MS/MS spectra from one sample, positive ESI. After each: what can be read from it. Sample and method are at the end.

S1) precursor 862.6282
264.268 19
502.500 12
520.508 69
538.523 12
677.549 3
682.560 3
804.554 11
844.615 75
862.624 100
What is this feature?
Tentatively the lipid Hex2Cer 34:1;O2 (C46H87NO13, [M+H]+). Eluted at 5.9 min.
Fragment ions: 264.268 C18H34N+; 502.500 C34H64NO+; 520.508 C34H66NO2+; 538.523 C34H68NO3+; 682.560 C40H76NO7+; 844.615 C46H86NO12+ loss of H2O; 862.624 C46H88NO13+ precursor

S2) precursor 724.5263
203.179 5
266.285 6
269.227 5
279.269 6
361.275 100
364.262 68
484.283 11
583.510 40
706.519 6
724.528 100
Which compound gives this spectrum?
Tentatively the lipid PE O-36:5 (C41H74NO7P, [M+H]+). Eluted at 6.6 min.
Fragment ions: 203.179 C15H23+; 266.285 C18H36N+; 269.227 C20H29+; 279.269 C19H35O+; 361.275 C23H37O3+; 484.283 C25H43NO6P+; 583.510 C39H67O3+; 706.519 C41H73NO6P+ loss of H2O; 724.528 C41H75NO7P+ precursor

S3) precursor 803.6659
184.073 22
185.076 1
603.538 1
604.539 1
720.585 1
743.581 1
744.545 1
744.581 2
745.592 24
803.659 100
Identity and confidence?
Best ion formula, uncertain: C45H92N2O7P+. A better scan would help confirm this. Eluted at 6.9 min.

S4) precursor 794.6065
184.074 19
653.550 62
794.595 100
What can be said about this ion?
Tentatively the lipid PC O-38:5 (C46H84NO7P, [M+H]+). Eluted at 7.0 min.
Fragment ions: 184.074 C5H15NO4P+

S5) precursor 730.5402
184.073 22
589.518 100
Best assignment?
Best ion formula, uncertain: C40H77NO8P+. Class: Glycerophospholipids. Eluted at 6.6 min.
Fragment ions: 184.073 C5H15NO4P+; 589.518 C38H69O4+

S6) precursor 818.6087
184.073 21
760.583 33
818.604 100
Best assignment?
Best ion formula, uncertain: C48H85NO7P+. A better scan would help confirm this. Eluted at 6.6 min.

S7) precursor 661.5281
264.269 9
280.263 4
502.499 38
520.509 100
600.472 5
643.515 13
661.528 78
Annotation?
Probably PE-Cer 34:1;O2, C36H73N2O6P, as [M+H]+. Eluted at 5.9 min.
Fragment ions: 264.269 C18H34N+; 280.263 C18H34NO+; 502.499 C34H64NO+; 520.509 C34H66NO2+; 600.472 C34H67NO5P+ loss of C2H7NO; 643.515 C36H72N2O5P+ loss of H2O; 661.528 C36H74N2O6P+ precursor

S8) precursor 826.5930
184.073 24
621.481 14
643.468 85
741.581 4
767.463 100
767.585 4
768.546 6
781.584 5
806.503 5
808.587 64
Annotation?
Best ion formula, uncertain: C47H83N2NaO6P+. What was isolated is the M+1 isotope of that ion. Eluted at 5.6 min.

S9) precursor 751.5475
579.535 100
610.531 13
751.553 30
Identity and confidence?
Best ion formula, uncertain: C40H80O10P+. Eluted at 6.4 min.
Fragment ions: 579.535 C37H71O4+; 751.553 C40H80O10P+ precursor

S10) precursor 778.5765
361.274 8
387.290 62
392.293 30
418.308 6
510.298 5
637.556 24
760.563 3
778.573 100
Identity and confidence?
Tentatively the lipid PE O-40:6 (C45H80NO7P, [M+H]+). Eluted at 7.3 min.
Fragment ions: 361.274 C23H37O3+; 387.290 C25H39O3+; 510.298 C27H45NO6P+; 637.556 C43H73O3+; 760.563 C45H79NO6P+ loss of H2O; 778.573 C45H81NO7P+ precursor

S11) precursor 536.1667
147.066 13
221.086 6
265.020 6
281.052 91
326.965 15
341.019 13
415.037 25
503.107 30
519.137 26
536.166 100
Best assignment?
Reads as siloxane background ion. Eluted at 6.8 min.

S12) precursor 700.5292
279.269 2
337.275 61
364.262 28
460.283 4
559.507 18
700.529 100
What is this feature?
Tentatively the lipid PE O-34:3 (C39H74NO7P, [M+H]+). Eluted at 6.7 min.
Fragment ions: 279.269 C19H35O+; 337.275 C21H37O3+; 460.283 C23H43NO6P+; 559.507 C37H67O3+; 700.529 C39H75NO7P+ precursor

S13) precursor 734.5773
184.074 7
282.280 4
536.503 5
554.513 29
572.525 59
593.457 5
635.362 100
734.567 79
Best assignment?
The ion is C40H80NO10+. Eluted at 5.6 min.

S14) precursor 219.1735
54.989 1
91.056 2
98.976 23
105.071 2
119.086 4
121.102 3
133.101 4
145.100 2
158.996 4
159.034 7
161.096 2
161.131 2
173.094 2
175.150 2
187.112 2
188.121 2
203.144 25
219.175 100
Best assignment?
By mass alone: 133.101 C10H13+, 121.102 C9H13+, 119.086 C9H11+. Eluted at 5.6 min.

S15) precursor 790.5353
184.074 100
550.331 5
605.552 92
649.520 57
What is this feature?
Best ion formula, uncertain: C45H77NO8P+. Class: Glycerophospholipids. Eluted at 6.4 min.
Fragment ions: 184.074 C5H15NO4P+; 550.331 C30H49NO6P+; 605.552 C39H73O4+; 649.520 C43H69O4+

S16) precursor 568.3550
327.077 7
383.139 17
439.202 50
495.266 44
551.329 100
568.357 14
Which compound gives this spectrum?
Ion C34H51NO4P+, likely [M+NH4]+ of C34H47O4P; structure open. Eluted at 5.6 min.
Chance of each structure for C34H47O4P [M+NH4]+: bis(2,4-ditert-butylphenyl) phenyl phosphate, CC(C)(C)c1ccc(OP(=O)(Oc2ccccc2)Oc2ccc(C(C)(C)C)cc2C(C)(C)C)c(C(C)(C)C)c1 0.22; CC(C)(C)c1ccc(OP(=O)(Oc2ccc(C(C)(C)C)cc2)Oc2ccc(C(C)(C)C)cc2C(C)(C)C)cc1 (in silico) 0.12; other 0.66
Fragment ions: 327.077 C18H16O4P+; 383.139 C22H24O4P+; 439.202 C26H32O4P+; 495.266 C30H40O4P+ loss of C4H11N; 551.329 C34H48O4P+ loss of NH3; 568.357 C34H51NO4P+ precursor

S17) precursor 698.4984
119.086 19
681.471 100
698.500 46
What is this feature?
Best ion formula, uncertain: C42H68NO7+. Eluted at 6.1 min.
Chance of each structure for C42H64O7 [M+NH4]+: CCCCCCCCCCCCCCCCCC(=O)OCC(O)C1OC(c2ccc(C)c(C)c2)OC2COC(c3ccc(C)c(C)c3)OC21 0.14; other 0.86
Fragment ions: 119.086 C9H11+; 681.471 C42H65O7+ loss of NH3; 698.500 C42H68NO7+ precursor

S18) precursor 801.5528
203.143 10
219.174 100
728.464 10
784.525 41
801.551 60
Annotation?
Tentatively Irganox 3114, CC(C)(C)c1cc(Cn2c(=O)n(Cc3cc(C(C)(C)C)c(O)c(C(C)(C)C)c3)c(=O)n(Cc3cc(C(C)(C)C)c(O)c(C(C)(C)C)c3)c2=O)cc(C(C)(C)C)c1O (C48H69N3O6, [M+NH4]+). Class: Benzene and substituted derivatives. Eluted at 5.6 min.
Chance of each structure for C48H69N3O6 [M+NH4]+: Irganox 3114, CC(C)(C)c1cc(Cn2c(=O)n(Cc3cc(C(C)(C)C)c(O)c(C(C)(C)C)c3)c(=O)n(Cc3cc(C(C)(C)C)c(O)c(C(C)(C)C)c3)c2=O)cc(C(C)(C)C)c1O 0.66; other 0.34
Fragment ions: 203.143 C14H19O+; 219.174 C15H23O+; 728.464 C44H62N3O6+ loss of C4H11N; 784.525 C48H70N3O6+ loss of NH3; 801.551 C48H73N4O6+ precursor

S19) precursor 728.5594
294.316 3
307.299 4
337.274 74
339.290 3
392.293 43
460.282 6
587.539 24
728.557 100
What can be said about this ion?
Tentatively the lipid PE O-36:3 (C41H78NO7P, [M+H]+). Eluted at 7.3 min.
Fragment ions: 294.316 C20H40N+; 307.299 C21H39O+; 337.274 C21H37O3+; 339.290 C21H39O3+; 460.282 C23H43NO6P+; 587.539 C39H71O3+; 728.557 C41H79NO7P+ precursor

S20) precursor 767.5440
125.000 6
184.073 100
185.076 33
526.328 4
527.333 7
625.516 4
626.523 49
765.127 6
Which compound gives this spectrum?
Best ion formula, uncertain: C43H77NO8P+. What was isolated is the M+1 isotope of that ion. Eluted at 6.5 min.

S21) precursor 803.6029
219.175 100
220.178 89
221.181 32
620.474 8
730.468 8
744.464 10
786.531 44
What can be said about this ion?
Probably SM 42:7;O2, C47H83N2O6P, as [M+H]+. This ion alone may not settle the call. Eluted at 5.6 min.
Fragment ions: 219.175 C15H23O+

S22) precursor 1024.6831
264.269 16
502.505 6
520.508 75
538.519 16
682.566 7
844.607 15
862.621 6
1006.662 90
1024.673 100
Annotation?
Tentatively iGb3Cer d18:1/16:0, CCCCCCCCCCCCCC=CC(O)C(COC1OC(CO)C(OC2OC(CO)C(O)C(OC3OC(CO)C(O)C(O)C3O)C2O)C(O)C1O)NC(=O)CCCCCCCCCCCCCCC or a related isomer (C52H97NO18, [M+H]+). Class: Sphingolipids. Eluted at 5.6 min.
Chance of each structure for C52H97NO18 [M+H]+: CCCCCCCCCCCCCC=CC(O)C(COC1OC(CO)C(OC2OC(CO)C(OC3OC(CO)C(O)C(O)C3O)C(O)C2O)C(O)C1O)NC(=O)CCCCCCCCCCCCCCC 0.27; iGb3Cer d18:1/16:0, CCCCCCCCCCCCCC=CC(O)C(COC1OC(CO)C(OC2OC(CO)C(O)C(OC3OC(CO)C(O)C(O)C3O)C2O)C(O)C1O)NC(=O)CCCCCCCCCCCCCCC 0.07; CCCCCCCCCCCCCC=CC(O)C(COC1OC(COC2OC(COC3OC(CO)C(O)C(O)C3O)C(O)C(O)C2O)C(O)C(O)C1O)NC(=O)CCCCCCCCCCCCCCC 0.04; other 0.62
Fragment ions: 264.269 C18H34N+; 682.566 C40H76NO7+; 862.621 C46H88NO13+; 1006.662 C52H96NO17+ loss of H2O; 1024.673 C52H98NO18+ precursor

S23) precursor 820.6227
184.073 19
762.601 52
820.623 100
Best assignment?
Best ion formula, uncertain: C48H87NO7P+. A better scan would help confirm this. Eluted at 7.1 min.

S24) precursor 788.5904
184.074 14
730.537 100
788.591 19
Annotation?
Best ion formula, uncertain: C42H83N3O8P+. Eluted at 5.6 min.
Chance of each structure for C42H82N3O8P [M+H]+: CCCCCCCCCCCCCCCC(=O)OCC(COP(=O)([O-])OCC[N+](C)(C)C)OC(=O)CCCCCCCCCCCCC1(CCCC)N=N1 0.14; CCCCCCCCCCCCCCCCCC(=O)OCC(COP(=O)([O-])OCC[N+](C)(C)C)OC(=O)CCCCCCCCCCC1(CCCC)N=N1 0.05; CCCCCCCCCCCCCCCCCC(=O)OCC(COP(=O)([O-])OCC[N+](C)(C)C)OC(=O)CCCCC1(CCCCCCCCCC)N=N1 0.03; other 0.78
Fragment ions: 184.074 C5H15NO4P+; 730.537 C40H77NO8P+ loss of C2H6N2; 788.591 C42H83N3O8P+ precursor

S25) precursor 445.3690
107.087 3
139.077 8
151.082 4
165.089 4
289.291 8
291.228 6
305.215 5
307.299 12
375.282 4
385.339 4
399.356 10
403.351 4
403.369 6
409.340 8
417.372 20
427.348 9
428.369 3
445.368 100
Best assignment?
The ion is C29H49O3+. A better scan would help confirm this. Eluted at 6.6 min.

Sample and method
Sample origin: Homo sapiens
Method: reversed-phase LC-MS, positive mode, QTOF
Treatment: peak exercise
Clinical group: scleroderma, low risk of PAH
Material: plasma
Study: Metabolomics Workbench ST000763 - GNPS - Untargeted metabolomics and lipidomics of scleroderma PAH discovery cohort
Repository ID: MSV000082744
